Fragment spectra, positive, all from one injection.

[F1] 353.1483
> (173.048 13)
> (175.031 4)
> (191.059 14) "C13H7N2+ loss of C7H14O4"
> (207.058 6) "C13H7N2O+ loss of C7H14O3"
> (209.071 17) "C13H9N2O+ loss of C7H12O3"
> (219.055 56)
> (237.065 100) "C14H9N2O2+ loss of C6H12O2"
> (238.066 7)
> (239.068 5)
> (263.081 7) "C16H11N2O2+ loss of C4H10O2"
> (307.107 32) "C18H15N2O3+ loss of C2H6O"
> (307.144 46) "C19H19N2O2+ loss of CH2O2"
Interpretation: Tentative composition C20H21N2O4+. Retention 0.8 min.

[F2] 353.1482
> (173.047 6)
> (189.045 4)
> (191.059 23) "C13H7N2+ loss of C7H14O4"
> (209.069 16)
> (219.054 67)
> (220.058 6)
> (237.065 100) "C14H9N2O2+ loss of C6H12O2"
> (238.068 7)
> (307.107 4) "C18H15N2O3+ loss of C2H6O"
> (307.143 38) "C19H19N2O2+ loss of CH2O2"
> (308.146 4)
> (353.150 5) "precursor"
Interpretation: Tentative composition C20H21N2O4+. Retention 0.8 min.

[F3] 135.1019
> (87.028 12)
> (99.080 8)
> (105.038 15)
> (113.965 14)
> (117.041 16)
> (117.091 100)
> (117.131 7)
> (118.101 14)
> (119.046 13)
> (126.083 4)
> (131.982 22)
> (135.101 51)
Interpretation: Ion formula C6H15O3+; adduct and structure open. A better scan would help confirm this. Retention 0.9 min.

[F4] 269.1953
> (99.084 8)
> (101.061 9) "C5H9O2+ loss of C7H20O4"
> (117.093 53) "C6H13O2+ loss of C6H16O4"
> (118.064 8)
> (135.102 100) "C6H15O3+ loss of C6H14O3"
> (136.104 21)
> (208.931 11)
> (219.061 8)
> (221.925 8)
> (227.041 7)
> (234.952 21)
> (251.200 7)
> (252.957 20)
> (260.914 11)
Interpretation: Ion formula C12H29O6+; adduct and structure open. A better scan would help confirm this. Retention 0.9 min.

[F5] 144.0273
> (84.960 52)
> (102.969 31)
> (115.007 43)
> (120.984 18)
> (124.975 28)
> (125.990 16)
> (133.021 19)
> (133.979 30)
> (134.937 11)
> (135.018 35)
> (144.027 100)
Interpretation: Likely inorganic or metal-containing ion. Retention 0.9 min.

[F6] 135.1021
> (96.993 16)
> (115.009 19)
> (117.093 85) "C6H13O2+ loss of H2O"
> (124.984 4)
> (126.041 31)
> (135.103 100) "precursor"
Interpretation: Tentative composition C6H15O3+. Retention 0.9 min.

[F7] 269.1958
> (77.060 5) "C3H9O2+ loss of C9H20O4"
> (111.081 5) "C7H11O+ loss of C5H18O5"
> (117.092 41) "C6H13O2+ loss of C6H16O4"
> (135.102 100) "C6H15O3+ loss of C6H14O3"
> (145.084 7)
> (154.074 5)
> (181.004 5)
> (211.969 5)
> (216.942 10)
> (222.117 6)
> (223.041 7)
> (234.952 17)
> (254.968 4)
> (266.956 5)
Interpretation: Ion formula C12H29O6+; adduct and structure open. A better scan would help confirm this. Retention 0.9 min.

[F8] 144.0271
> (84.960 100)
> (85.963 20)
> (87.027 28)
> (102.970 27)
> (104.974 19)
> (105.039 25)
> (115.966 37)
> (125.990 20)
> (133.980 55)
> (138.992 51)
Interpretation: Likely inorganic or metal-containing ion. A better scan would help confirm this. Retention 1.0 min.

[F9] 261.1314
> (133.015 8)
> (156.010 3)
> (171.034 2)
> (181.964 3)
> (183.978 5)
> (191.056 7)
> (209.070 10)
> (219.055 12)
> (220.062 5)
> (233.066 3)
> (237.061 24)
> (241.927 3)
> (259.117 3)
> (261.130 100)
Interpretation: Tentative composition C10H22NaO6+. This ion alone may not settle the call. Retention 1.0 min.

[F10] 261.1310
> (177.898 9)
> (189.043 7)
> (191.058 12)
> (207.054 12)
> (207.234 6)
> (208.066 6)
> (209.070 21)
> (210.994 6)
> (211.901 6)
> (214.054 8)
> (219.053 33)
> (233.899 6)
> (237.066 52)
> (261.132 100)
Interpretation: Tentative composition C10H22NaO6+. This ion alone may not settle the call. Much of the strong signal is not assigned to this ion. Retention 1.0 min.

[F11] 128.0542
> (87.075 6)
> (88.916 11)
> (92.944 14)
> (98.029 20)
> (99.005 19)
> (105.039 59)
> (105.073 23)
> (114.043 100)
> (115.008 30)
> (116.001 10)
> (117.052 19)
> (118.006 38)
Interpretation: Tentative composition C6H10NS+. A better scan would help confirm this. Much of the strong signal is not assigned to this ion. Retention 1.1 min.

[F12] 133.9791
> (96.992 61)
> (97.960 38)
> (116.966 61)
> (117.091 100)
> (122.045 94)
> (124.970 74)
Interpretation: Likely inorganic or metal-containing ion. A better scan would help confirm this. Retention 1.1 min.

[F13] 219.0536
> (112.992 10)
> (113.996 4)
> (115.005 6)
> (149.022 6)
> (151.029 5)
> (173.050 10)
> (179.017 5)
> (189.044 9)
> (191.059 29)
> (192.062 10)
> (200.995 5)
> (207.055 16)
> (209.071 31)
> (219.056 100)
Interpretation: Probably not a sample metabolite as such: calcium adduct ion, CaC7H15O5+. A better scan would help confirm this. Retention 1.1 min.

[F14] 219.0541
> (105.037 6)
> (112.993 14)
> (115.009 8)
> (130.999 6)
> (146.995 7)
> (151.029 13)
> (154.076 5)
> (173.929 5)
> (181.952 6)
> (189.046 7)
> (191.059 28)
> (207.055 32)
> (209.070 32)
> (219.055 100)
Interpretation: Probably not a sample metabolite as such: calcium adduct ion, CaC7H15O5+. A better scan would help confirm this. Retention 1.1 min.

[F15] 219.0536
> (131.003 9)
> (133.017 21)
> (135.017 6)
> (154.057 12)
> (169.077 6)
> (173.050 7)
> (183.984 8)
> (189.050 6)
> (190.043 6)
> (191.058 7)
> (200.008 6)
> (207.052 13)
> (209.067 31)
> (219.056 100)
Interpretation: Probably not a sample metabolite as such: calcium adduct ion, CaC7H15O5+. A better scan would help confirm this. Retention 1.2 min.

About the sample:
Organism: Homo sapiens
Mass spectrometer: maXis
Study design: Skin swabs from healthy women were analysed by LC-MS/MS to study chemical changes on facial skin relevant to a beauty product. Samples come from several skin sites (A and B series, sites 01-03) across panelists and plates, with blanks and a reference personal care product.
Extract: ethanol-water 1:1
Material: facial skin swab
Method: C18 reverse phase, ESI positive, maXis
Clinical group: healthy
Dataset: Shiseido skin samples
MassIVE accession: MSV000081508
